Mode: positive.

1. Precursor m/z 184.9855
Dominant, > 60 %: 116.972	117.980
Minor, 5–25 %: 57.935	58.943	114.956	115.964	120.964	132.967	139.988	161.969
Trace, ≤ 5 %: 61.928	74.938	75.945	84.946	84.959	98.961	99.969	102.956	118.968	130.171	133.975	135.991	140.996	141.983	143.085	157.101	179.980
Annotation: Likely inorganic or metal-containing ion. Observed at 371 s.

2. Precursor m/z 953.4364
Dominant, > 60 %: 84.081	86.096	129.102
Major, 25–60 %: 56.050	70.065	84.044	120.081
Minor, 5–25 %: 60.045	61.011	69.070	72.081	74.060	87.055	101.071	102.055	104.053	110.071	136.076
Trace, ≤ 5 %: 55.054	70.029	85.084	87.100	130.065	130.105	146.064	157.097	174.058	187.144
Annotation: By mass alone: 86.096 C5H12N+, 84.081 C5H10N+, 84.044 C4H6NO+, 70.065 C4H8N+, 56.050 C3H6N+. Commonly read as 86.096 (leucine or isoleucine immonium), 84.081 (lysine or pipecolate immonium), 84.044 (glutamate or glutamine fragment), though other structures fit. Formula: undetermined. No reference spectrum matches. Observed at 366 s.

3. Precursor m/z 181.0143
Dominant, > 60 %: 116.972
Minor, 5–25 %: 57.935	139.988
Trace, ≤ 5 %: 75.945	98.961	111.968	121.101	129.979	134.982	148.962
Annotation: Likely inorganic or metal-containing ion. Observed at 365 s.

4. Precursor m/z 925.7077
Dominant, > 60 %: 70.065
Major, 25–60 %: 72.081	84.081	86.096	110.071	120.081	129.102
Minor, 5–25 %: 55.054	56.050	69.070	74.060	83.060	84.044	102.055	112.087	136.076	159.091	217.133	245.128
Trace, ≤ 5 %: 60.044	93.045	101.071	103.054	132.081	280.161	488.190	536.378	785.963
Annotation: By mass alone: 110.071 C5H8N3+, 86.096 C5H12N+, 84.081 C5H10N+, 72.081 C4H10N+, 70.065 C4H8N+. Commonly read as 110.071 (histidine immonium), 86.096 (leucine or isoleucine immonium), 84.081 (lysine or pipecolate immonium), though other structures fit. Formula: undetermined. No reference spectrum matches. Observed at 367 s.

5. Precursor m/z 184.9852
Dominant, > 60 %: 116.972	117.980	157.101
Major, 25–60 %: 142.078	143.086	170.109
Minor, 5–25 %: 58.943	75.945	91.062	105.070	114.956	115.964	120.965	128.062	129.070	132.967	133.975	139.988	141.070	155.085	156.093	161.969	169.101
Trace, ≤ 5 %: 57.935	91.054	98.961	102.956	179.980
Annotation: Likely inorganic or metal-containing ion. A better scan would help confirm this. Observed at 368 s.

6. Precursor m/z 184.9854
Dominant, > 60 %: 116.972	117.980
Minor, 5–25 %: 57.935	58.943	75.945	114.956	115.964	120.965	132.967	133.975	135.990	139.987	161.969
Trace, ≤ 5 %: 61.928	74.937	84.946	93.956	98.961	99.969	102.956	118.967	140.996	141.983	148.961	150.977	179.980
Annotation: Likely inorganic or metal-containing ion. Observed at 364 s.

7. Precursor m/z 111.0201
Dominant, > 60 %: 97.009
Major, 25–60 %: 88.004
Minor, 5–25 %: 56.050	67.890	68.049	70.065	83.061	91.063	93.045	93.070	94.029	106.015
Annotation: Formula: undetermined. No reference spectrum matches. Observed at 366 s.

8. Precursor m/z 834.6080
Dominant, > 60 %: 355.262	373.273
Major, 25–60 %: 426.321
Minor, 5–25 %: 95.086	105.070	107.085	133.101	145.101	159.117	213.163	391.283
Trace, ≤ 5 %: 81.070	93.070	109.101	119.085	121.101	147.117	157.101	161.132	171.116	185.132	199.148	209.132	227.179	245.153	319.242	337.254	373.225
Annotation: Tentatively cholic acid, CC(CCC(=O)O)C1CCC2C3C(O)CC4CC(O)CCC4(C)C3CC(O)C12C (C24H40O5, [2M+NH4]+). Class: Steroids and steroid derivatives. Another ion of the same compound would help confirm this. Observed at 370 s.

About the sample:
Source: Mus musculus
Instrument: Q Exactive
Extract: 70% methanol
Material: liver
Project: BAAT knockout mouse metabolome
Repository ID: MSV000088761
